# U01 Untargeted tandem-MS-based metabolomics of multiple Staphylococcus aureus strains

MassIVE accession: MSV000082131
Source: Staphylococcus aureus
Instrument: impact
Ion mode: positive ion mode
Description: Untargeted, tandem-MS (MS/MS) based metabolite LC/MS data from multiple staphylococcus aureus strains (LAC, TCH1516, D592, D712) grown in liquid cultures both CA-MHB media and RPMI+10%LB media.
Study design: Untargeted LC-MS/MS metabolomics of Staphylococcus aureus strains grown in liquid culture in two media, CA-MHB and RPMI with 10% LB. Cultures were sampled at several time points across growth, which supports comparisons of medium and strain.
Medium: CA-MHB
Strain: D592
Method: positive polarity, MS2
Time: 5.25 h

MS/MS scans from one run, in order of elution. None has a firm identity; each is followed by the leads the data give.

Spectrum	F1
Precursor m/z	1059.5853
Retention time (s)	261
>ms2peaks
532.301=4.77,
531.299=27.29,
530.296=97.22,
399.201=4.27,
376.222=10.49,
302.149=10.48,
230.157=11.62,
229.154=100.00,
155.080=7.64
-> The ion is C54H79N10O12+.

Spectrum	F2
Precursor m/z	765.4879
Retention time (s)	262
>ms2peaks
765.488=10.03 C37H65N8O9+ (precursor),
522.367=7.73 C32H48N3O3+,
440.249=22.62,
423.298=9.88,
326.243=9.86 C17H32N3O3+,
310.211=10.59 C16H28N3O3+,
245.133=11.27,
244.129=100.00,
213.159=16.37 C11H21N2O2+,
169.132=7.50 C9H17N2O+
-> C37H65N8O9+; most likely C37H64N8O9 as [M+H]+. No structure assigned.

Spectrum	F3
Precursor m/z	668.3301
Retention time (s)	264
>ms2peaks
622.027=18.37,
359.200=18.24,
358.197=100.00,
283.143=19.69 C17H19N2O2+,
244.130=16.80,
243.133=24.88 C11H19N2O4+,
229.153=14.04 C11H21N2O3+,
227.103=73.44 C10H15N2O4+,
217.133=16.24 C13H17N2O+,
199.107=39.62 C9H15N2O3+
-> C34H46N5O9+; most likely C34H45N5O9 as [M+H]+. No structure assigned.

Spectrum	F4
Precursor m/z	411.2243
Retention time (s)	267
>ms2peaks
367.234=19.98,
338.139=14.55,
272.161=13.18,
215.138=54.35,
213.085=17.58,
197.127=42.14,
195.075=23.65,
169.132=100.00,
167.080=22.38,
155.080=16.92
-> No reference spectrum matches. No formula scored well. Losses from the precursor: CO2 to 367.234.

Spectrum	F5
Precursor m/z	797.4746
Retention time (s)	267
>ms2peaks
797.473=100.00 C37H65N8O11+ (precursor),
680.396=30.74,
567.312=50.00,
468.246=37.16,
467.248=35.60,
438.270=22.34,
354.164=27.25,
325.186=26.20,
230.113=65.67,
226.118=30.00 C10H16N3O3+
-> Best ion formula, uncertain: C37H65N8O11+.

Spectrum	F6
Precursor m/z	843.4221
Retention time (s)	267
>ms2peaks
843.419=100.00 C38H60N8NaO12+ (precursor),
745.359=1.53,
744.351=3.73,
607.305=1.31,
604.347=1.21,
603.345=3.66,
437.202=2.63,
385.243=1.25,
215.138=2.63 C10H19N2O3+,
169.131=1.75
-> C38H60N8NaO12+; most likely C38H60N8O12 as [M+Na]+. No structure assigned. This ion alone may not settle the call.

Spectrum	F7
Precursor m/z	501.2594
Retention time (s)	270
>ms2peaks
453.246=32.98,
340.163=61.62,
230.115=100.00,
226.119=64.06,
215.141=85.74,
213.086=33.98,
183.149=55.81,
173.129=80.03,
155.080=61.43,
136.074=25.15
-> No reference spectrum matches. Tentative formulas, best first: C27H37N2O7+ (93% of fragment height).

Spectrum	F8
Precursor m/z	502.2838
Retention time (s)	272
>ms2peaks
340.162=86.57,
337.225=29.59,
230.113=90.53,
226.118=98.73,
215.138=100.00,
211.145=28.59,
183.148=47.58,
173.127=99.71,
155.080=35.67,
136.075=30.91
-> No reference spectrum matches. No formula scored well.

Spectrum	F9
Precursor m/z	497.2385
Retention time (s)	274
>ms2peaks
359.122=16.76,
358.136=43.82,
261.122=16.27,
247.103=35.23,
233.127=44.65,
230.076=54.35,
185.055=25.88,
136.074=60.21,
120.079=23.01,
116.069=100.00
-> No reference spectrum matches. No formula scored well. Small ions: 116.069 C5H10NO2+.

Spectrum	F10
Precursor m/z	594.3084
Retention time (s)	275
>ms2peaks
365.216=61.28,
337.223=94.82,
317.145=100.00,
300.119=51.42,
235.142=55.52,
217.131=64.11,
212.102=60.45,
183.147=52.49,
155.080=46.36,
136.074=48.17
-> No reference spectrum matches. No formula scored well.

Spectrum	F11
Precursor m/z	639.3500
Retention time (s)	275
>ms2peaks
639.350=32.25 C33H47N6O7+ (precursor),
411.200=17.19 C22H27N4O4+,
344.181=25.61,
310.213=20.19,
258.132=16.17,
257.127=70.65 C15H17N2O2+,
229.132=60.89 C14H17N2O+,
227.100=19.85,
201.137=100.00 C13H17N2+,
132.080=30.52 C9H10N+
-> C33H47N6O7+; most likely C33H46N6O7 as [M+H]+. No structure assigned.

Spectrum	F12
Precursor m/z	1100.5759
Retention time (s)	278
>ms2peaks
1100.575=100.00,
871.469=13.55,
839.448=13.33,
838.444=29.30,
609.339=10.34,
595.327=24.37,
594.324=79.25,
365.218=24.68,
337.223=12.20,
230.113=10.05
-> The ion is C55H78N11O13+. Class: Carboxylic acids and derivatives.

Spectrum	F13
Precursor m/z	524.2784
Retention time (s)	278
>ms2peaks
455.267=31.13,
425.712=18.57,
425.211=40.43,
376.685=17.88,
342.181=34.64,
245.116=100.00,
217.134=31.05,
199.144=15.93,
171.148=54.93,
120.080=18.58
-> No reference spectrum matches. No formula scored well.

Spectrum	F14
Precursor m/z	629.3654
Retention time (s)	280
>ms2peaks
399.202=13.21 C21H27N4O4+,
329.227=16.54,
328.224=100.00,
284.140=21.61,
231.171=15.94 C11H23N2O3+,
217.133=11.92 C13H17N2O+,
211.144=78.42 C11H19N2O2+,
183.149=96.73 C10H19N2O+,
155.081=56.45 C7H11N2O2+,
127.085=24.24 C6H11N2O+
-> Tentatively CCC(C)C(NC(=O)C1CCCN1C(=O)C(Cc1ccccc1)NC(=O)C1CCCN1C(=O)CN)C(=O)NC(C(=O)O)C(C)C or a related isomer (C32H48N6O7, [M+H]+).
Structure candidates for C32H48N6O7 [M+H]+, most likely first: CCC(C)C(NC(=O)C1CCCN1C(=O)C(Cc1ccccc1)NC(=O)C1CCCN1C(=O)CN)C(=O)NC(C(=O)O)C(C)C: 0.42; CC(C)CC(NC(=O)C1CCCN1C(=O)C(Cc1ccccc1)NC(=O)C1CCCN1C(=O)CN)C(=O)NC(C(=O)O)C(C)C (in silico): 0.07; something else: 0.51

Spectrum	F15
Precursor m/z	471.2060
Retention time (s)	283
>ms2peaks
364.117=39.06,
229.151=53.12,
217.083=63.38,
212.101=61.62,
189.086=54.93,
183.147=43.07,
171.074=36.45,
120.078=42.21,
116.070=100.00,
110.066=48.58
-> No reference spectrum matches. No formula scored well. Small ions: 116.070 C5H10NO2+.
